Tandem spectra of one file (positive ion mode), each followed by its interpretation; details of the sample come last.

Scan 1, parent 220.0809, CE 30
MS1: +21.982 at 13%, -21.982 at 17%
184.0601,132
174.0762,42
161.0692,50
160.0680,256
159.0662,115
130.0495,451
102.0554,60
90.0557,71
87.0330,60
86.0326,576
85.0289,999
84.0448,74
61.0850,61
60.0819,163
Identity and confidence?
Likely formula C8H13NO6 ([M+H]+, ion C8H14NO6+). A better scan would help confirm this. Estimated probability 0.93. Elutes at 2.6 min.
Structure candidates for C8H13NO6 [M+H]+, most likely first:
- N-lactoylglutamic acid, CC(O)C(=O)NC(CCC(=O)O)C(=O)O 0.44
- not listed 0.56

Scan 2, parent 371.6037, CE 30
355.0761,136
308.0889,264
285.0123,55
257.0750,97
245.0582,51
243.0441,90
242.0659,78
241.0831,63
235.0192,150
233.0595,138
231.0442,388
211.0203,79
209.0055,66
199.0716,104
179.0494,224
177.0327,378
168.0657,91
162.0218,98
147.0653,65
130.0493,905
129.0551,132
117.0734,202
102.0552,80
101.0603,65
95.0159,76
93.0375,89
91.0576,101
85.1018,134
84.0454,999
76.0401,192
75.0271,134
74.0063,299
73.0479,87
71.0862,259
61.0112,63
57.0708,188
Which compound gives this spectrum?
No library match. No confident formula. Small ions: 129.0551 C6H9O3+, 102.0552 C4H8NO2+, 101.0603 C5H9O2+, 85.1018 C6H13+, 76.0401 C2H6NO2+, 71.0862 C5H11+. Elutes at 2.6 min.

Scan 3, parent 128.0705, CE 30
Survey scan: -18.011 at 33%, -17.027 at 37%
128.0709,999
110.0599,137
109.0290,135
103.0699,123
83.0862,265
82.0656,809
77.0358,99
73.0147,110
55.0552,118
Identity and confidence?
Likely formula C6H9NO2 ([M+H]+, ion C6H10NO2+). Estimated probability 0.79. Elutes at 3.3 min.
Structure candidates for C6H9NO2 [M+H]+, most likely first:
- 4-Methylene-proline, C=C1CNC(C(=O)O)C1 0.12
- 2,3,4,5-tetrahydropyridine-2-carboxylic acid, O=C(O)C1CCCC=N1 0.04
- 2-Azabicyclo[2.1.1]hexane-1-carboxylic acid, O=C(O)C12CC(CN1)C2 0.03
- not listed 0.81

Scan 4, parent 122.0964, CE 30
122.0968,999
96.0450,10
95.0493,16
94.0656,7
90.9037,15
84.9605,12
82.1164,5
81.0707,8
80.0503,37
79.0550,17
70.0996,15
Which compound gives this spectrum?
Ion formula C8H12N+; adduct and structure open. Elutes at 3.7 min.

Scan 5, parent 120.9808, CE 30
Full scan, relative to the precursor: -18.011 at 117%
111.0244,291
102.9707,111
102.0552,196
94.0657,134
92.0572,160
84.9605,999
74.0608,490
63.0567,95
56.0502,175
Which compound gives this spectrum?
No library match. No confident formula. Mass differences fit H2O to 102.9707, 2 H2O to 84.9605. Elutes at 3.1 min.

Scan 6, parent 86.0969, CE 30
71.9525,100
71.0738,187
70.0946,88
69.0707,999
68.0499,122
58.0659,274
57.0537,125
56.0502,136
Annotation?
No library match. No confident formula. Mass differences fit NH3 to 69.0707, C2H4 to 58.0659. Small ions: 69.0707 C5H9+, 58.0659 C3H8N+, 56.0502 C3H6N+. Elutes at 3.0 min.

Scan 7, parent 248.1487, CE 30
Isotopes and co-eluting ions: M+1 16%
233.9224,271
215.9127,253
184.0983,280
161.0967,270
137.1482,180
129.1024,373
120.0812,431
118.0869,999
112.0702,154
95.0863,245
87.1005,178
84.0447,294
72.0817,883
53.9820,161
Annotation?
Best ion formula, uncertain: C11H22NO5+. Estimated probability 0.72. Elutes at 3.9 min.

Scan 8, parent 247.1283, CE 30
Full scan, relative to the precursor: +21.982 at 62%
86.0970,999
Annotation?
Best ion formula, uncertain: C10H19N2O5+. Class: Carboxylic acids and derivatives. Estimated probability 0.85. Elutes at 3.2 min.
Structure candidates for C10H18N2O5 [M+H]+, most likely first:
- Ile-Asp, CCC(C)C(N)C(=O)NC(CC(=O)O)C(=O)O 0.27
- Leu-Asp, CC(C)CC(N)C(=O)NC(CC(=O)O)C(=O)O 0.17
- Asp-Ile, CCC(C)C(NC(=O)C(N)CC(=O)O)C(=O)O 0.06
- not listed 0.50

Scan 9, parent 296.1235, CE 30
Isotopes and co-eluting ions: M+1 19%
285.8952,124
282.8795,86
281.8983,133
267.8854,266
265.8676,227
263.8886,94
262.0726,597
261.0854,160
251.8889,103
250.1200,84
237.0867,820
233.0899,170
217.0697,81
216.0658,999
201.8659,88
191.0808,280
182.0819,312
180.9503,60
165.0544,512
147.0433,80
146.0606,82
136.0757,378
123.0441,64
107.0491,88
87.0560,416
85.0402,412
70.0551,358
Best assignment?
Tentatively Asparaginyl-Tyrosine, NC(=O)CC(N)C(=O)NC(Cc1ccc(O)cc1)C(=O)O or a related isomer (C13H17N3O5, [M+H]+). Elutes at 3.3 min.

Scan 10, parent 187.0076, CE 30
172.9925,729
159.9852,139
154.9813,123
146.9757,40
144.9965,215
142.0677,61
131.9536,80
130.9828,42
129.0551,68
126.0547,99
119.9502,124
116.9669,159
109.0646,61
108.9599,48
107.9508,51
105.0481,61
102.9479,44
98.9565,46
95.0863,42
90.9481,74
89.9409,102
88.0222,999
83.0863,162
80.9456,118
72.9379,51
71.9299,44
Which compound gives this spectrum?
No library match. No confident formula. The spectrum may be mixed. Elutes at 3.9 min.

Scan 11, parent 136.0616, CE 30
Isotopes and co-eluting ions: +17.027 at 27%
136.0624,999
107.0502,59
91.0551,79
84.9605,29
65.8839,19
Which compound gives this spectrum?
Best ion formula, uncertain: C5H6N5+. A better scan would help confirm this. Elutes at 3.3 min.

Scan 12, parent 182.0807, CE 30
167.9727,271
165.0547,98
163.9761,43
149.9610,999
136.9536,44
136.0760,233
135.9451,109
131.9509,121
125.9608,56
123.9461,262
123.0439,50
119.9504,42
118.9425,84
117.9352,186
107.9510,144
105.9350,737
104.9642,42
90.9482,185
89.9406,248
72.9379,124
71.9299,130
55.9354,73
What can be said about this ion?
Likely formula C9H11NO3 ([M+H]+, ion C9H12NO3+). Some main peaks are unassigned, so the spectrum may be mixed. Elutes at 2.7 min.

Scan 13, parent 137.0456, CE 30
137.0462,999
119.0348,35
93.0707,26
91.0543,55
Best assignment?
Likely formula C5H4N4O ([M+H]+, ion C5H5N4O+). Elutes at 3.3 min.

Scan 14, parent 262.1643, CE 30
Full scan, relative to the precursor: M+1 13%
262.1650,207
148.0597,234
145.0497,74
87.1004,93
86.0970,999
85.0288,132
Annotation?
Tentatively the lipid CAR 5:0;O (C12H23NO5, [M+H]+). Estimated probability 0.60. Elutes at 3.2 min.

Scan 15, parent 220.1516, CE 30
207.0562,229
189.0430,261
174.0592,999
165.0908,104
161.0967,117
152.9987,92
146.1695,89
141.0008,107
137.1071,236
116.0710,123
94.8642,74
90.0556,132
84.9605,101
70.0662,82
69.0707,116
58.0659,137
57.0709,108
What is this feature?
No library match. No confident formula. Elutes at 3.6 min.

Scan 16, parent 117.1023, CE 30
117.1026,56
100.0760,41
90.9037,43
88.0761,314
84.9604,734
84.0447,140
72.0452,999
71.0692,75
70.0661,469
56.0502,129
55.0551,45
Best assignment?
Likely formula C5H12N2O ([M+H]+, ion C5H13N2O+). Estimated probability 0.90. The spectrum may be mixed. Elutes at 3.8 min.
Structure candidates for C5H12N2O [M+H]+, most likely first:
- Tetramethylurea, CN(C)C(=O)N(C)C 0.39
- not listed 0.61

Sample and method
Sample origin: Homo sapiens
MS platform: Agilent 6545 QTOF
Sample metadata: strain: MDA-MB-231; extract: 80% methanol; material: breast cancer cells; genotype: KDM2B knockdown (shKDM2B); chromatography: Reversed phase; Agilent InfityLab Poroshell 120 SB-C18 (100 x 2.1mm, 2.7um)
Project: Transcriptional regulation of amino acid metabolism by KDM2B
